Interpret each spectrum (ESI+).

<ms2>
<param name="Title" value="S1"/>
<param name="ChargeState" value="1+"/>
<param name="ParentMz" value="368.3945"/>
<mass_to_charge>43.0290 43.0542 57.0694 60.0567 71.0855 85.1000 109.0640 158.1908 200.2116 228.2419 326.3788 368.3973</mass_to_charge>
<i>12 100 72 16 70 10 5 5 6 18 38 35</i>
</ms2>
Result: Fragments with one fitting formula: 158.1908 C10H24N+, 85.1000 C6H13+, 71.0855 C5H11+, 57.0694 C4H9+, 43.0542 C3H7+. Retention 552 s.

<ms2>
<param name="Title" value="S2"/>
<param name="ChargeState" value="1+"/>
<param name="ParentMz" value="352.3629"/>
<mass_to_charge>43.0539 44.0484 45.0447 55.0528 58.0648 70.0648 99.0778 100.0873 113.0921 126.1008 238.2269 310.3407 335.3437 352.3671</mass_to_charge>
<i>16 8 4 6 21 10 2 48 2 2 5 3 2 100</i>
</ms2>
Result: Fragments with one fitting formula: 70.0648 C4H8N+, 58.0648 C3H8N+, 44.0484 C2H6N+, 43.0539 C3H7+. Commonly read as 70.0648 (proline immonium), though other structures fit. Retention 536 s.

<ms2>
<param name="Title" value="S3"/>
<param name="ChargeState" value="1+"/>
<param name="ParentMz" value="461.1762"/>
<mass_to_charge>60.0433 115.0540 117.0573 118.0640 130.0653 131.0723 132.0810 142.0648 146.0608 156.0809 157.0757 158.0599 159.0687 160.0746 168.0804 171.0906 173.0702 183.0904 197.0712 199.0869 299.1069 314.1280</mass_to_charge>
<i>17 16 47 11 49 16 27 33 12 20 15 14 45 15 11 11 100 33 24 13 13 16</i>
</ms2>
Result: Fragments with one fitting formula: 157.0757 C10H9N2+, 156.0809 C11H10N+, 142.0648 C10H8N+, 132.0810 C9H10N+, 130.0653 C9H8N+, 115.0540 C9H7+, 60.0433 C2H6NO+. Commonly read as 130.0653 (indole methylene), though other structures fit. Ranked ion formulas (unconfirmed): C19H29N2O11+ (score 0.15, explains 96%). Retention 390 s.

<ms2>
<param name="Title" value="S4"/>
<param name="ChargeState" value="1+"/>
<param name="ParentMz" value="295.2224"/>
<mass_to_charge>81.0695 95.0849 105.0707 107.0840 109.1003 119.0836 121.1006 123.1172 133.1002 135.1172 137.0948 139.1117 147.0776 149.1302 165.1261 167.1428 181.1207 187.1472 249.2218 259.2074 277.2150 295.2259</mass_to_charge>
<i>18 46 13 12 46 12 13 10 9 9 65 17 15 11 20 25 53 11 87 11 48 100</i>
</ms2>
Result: Fragments with one fitting formula: 135.1172 C10H15+, 123.1172 C9H15+, 105.0707 C8H9+, 95.0849 C7H11+, 81.0695 C6H9+. Retention 449 s.

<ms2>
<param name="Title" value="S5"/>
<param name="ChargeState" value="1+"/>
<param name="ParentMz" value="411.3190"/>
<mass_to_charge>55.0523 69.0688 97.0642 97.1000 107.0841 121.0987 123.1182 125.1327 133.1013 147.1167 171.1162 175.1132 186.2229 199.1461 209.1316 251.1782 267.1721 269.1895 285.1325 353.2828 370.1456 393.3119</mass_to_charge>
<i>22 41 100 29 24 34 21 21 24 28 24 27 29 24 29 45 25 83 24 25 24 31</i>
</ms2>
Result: Fragments with one fitting formula: 171.1162 C13H15+, 147.1167 C11H15+, 133.1013 C10H13+, 125.1327 C9H17+, 97.1000 C7H13+, 69.0688 C5H9+. Retention 520 s.

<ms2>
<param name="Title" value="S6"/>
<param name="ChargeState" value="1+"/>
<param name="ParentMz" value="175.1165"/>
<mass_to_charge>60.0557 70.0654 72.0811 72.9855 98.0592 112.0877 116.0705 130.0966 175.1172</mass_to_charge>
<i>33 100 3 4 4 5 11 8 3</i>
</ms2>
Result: Fragments with one fitting formula: 130.0966 C5H12N3O+. Retention 288 s.

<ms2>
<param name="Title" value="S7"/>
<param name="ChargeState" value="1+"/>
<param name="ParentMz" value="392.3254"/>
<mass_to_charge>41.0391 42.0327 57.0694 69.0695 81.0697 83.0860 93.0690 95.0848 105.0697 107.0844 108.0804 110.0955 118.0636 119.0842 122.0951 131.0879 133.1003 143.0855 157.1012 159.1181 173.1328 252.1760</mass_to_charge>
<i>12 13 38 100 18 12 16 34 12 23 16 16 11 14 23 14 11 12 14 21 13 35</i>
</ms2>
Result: Fragments with one fitting formula: 173.1328 C13H17+, 157.1012 C12H13+, 143.0855 C11H11+, 133.1003 C10H13+, 110.0955 C7H12N+, 108.0804 C7H10N+, 105.0697 C8H9+, 95.0848 C7H11+, 93.0690 C7H9+, 83.0860 C6H11+, 81.0697 C6H9+, 69.0695 C5H9+, 57.0694 C4H9+, 42.0327 C2H4N+, 41.0391 C3H5+. Retention 518 s.

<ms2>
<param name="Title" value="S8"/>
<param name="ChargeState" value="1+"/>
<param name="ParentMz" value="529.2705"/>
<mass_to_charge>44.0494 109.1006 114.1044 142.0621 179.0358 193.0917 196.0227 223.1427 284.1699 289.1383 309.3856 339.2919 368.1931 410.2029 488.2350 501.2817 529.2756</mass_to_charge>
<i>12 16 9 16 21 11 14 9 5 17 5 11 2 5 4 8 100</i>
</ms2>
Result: Fragments with one fitting formula: 109.1006 C8H13+, 44.0494 C2H6N+. Retention 437 s.

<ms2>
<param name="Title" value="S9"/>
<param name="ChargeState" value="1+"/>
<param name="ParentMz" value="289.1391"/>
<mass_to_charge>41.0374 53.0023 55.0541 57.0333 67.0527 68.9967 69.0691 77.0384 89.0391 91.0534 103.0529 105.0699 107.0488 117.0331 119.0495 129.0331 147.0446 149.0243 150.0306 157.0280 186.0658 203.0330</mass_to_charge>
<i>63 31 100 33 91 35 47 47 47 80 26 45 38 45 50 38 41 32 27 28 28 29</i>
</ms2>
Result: Fragments with one fitting formula: 105.0699 C8H9+, 91.0534 C7H7+, 89.0391 C7H5+, 77.0384 C6H5+, 69.0691 C5H9+, 57.0333 C3H5O+, 55.0541 C4H7+, 41.0374 C3H5+. Commonly read as 91.0534 (benzyl or tropylium), though other structures fit. Retention 469 s.

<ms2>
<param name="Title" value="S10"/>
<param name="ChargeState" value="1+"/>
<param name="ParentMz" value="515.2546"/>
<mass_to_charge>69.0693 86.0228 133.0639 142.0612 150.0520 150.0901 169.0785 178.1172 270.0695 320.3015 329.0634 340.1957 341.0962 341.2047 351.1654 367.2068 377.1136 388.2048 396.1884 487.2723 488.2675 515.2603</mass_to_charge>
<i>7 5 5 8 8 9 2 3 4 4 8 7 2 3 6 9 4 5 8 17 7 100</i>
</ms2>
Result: Fragments with one fitting formula: 86.0228 C3H4NO2+, 69.0693 C5H9+. Retention 379 s.

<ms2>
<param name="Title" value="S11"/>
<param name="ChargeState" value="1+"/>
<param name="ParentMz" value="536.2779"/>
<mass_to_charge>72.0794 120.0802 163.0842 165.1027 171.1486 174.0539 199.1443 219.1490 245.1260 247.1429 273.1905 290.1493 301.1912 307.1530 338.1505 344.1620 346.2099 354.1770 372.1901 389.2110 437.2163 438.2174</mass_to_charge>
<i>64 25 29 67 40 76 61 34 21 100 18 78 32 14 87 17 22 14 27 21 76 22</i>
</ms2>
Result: Fragments with one fitting formula: 120.0802 C8H10N+. Commonly read as 120.0802 (phenylalanine immonium), though other structures fit. Retention 409 s.

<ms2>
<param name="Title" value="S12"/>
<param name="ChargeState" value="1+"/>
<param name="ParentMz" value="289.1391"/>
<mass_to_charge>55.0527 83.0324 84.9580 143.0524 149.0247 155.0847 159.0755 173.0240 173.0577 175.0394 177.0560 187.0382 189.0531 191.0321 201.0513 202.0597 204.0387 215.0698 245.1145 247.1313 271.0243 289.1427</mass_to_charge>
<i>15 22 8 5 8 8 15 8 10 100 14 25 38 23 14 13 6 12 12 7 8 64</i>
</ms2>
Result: Fragments with one fitting formula: 159.0755 C6H11N2O3+. Retention 503 s.

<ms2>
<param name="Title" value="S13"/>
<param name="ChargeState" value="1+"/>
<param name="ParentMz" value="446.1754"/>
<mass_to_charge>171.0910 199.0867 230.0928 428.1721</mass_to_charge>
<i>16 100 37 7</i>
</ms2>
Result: Fragments with one fitting formula: 171.0910 C11H11N2+. Ranked ion formulas (unconfirmed): C18H28N3O10+ (score 0.26, explains 80%). Retention 276 s.

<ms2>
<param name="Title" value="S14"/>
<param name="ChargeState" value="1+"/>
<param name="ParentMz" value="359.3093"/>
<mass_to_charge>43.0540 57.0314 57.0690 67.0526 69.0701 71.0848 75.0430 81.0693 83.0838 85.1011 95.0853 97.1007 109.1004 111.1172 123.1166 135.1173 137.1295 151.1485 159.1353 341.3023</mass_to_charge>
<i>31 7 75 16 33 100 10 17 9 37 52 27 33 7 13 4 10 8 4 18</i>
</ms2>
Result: Fragments with one fitting formula: 151.1485 C11H19+, 123.1166 C9H15+, 111.1172 C8H15+, 109.1004 C8H13+, 97.1007 C7H13+, 95.0853 C7H11+, 85.1011 C6H13+, 81.0693 C6H9+, 75.0430 C3H7O2+, 71.0848 C5H11+, 69.0701 C5H9+, 57.0690 C4H9+, 43.0540 C3H7+. Retention 545 s.

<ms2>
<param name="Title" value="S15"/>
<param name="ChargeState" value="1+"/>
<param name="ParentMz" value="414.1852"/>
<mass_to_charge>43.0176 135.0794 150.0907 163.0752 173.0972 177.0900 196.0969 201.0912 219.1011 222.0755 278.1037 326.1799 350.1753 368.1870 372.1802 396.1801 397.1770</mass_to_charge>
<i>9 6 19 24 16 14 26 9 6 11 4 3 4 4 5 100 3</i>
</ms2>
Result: Fragments with one fitting formula: 43.0176 C2H3O+. Ranked ion formulas (unconfirmed): C16H33NO9P+ (score 0.18, explains 85%). Retention 273 s.

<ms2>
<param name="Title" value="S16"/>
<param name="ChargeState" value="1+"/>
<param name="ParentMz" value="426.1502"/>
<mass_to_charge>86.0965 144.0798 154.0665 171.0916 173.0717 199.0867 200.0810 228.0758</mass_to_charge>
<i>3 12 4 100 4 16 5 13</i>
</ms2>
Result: Ranked ion formulas (unconfirmed): C18H24N3O9+ (score 0.29, explains 85%). Retention 318 s.

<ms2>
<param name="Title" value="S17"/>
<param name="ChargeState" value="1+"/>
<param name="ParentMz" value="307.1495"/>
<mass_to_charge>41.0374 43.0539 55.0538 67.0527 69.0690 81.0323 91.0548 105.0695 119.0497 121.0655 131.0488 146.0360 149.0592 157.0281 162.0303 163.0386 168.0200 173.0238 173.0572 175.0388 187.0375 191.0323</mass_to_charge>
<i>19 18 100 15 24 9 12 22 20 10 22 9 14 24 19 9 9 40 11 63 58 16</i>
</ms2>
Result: Fragments with one fitting formula: 121.0655 C8H9O+, 105.0695 C8H9+, 91.0548 C7H7+, 69.0690 C5H9+, 55.0538 C4H7+, 43.0539 C3H7+. Retention 289 s.

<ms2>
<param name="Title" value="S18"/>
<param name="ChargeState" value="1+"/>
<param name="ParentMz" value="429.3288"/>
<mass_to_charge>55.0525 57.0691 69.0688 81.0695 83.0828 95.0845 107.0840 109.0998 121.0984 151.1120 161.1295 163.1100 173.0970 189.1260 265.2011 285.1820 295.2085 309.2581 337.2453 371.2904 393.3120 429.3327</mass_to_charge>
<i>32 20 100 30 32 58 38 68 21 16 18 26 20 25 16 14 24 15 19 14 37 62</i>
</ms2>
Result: Fragments with one fitting formula: 151.1120 C10H15O+, 81.0695 C6H9+, 69.0688 C5H9+, 57.0691 C4H9+. Retention 566 s.

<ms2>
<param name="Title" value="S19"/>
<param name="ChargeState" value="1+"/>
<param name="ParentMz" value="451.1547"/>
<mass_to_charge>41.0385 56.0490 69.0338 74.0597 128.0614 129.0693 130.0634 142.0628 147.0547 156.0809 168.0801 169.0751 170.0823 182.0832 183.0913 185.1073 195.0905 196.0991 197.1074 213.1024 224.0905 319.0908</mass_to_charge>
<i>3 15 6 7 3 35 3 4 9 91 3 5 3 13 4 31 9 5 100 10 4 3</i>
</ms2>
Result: Fragments with one fitting formula: 156.0809 C11H10N+, 129.0693 C10H9+, 74.0597 C3H8NO+, 69.0338 C4H5O+, 56.0490 C3H6N+. Ranked ion formulas (unconfirmed): C17H27N2O12+ (score 0.36, explains 95%). Retention 283 s.

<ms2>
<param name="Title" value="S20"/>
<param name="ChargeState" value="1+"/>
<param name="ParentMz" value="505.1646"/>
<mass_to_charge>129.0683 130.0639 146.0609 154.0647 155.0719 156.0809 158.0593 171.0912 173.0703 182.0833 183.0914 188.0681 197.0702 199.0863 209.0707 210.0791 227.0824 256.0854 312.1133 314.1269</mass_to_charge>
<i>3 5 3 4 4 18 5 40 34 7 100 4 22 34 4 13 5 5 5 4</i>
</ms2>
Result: Fragments with one fitting formula: 171.0912 C11H11N2+, 156.0809 C11H10N+. Ranked ion formulas (unconfirmed): C20H29N2O13+ (score 0.17, explains 94%). Retention 391 s.

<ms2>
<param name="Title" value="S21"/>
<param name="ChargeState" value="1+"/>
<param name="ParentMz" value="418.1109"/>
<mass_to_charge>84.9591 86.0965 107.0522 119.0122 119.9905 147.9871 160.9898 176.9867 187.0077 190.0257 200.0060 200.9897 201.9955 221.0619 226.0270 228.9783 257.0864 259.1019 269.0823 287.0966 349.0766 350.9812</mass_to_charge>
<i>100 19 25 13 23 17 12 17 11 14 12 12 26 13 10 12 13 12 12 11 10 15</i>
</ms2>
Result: Fragments with one fitting formula: 86.0965 C5H12N+. Commonly read as 86.0965 (leucine or isoleucine immonium), though other structures fit. Retention 375 s.

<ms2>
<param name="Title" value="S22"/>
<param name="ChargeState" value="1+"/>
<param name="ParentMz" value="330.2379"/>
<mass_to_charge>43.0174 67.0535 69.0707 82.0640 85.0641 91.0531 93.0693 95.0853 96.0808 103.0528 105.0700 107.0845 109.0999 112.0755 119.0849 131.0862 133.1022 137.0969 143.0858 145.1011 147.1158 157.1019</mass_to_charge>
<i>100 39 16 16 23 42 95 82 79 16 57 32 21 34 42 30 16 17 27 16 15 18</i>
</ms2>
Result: Fragments with one fitting formula: 137.0969 C9H13O+, 119.0849 C9H11+, 105.0700 C8H9+, 96.0808 C6H10N+, 95.0853 C7H11+, 93.0693 C7H9+, 69.0707 C5H9+, 67.0535 C5H7+, 43.0174 C2H3O+. Ranked ion formulas (unconfirmed): C16H32N3O4+ (score 0.40, explains 93%). Retention 406 s.

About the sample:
Species: Penicillium atrosanguineum
Instrument: 6545 Q-TOF LC/MS
Study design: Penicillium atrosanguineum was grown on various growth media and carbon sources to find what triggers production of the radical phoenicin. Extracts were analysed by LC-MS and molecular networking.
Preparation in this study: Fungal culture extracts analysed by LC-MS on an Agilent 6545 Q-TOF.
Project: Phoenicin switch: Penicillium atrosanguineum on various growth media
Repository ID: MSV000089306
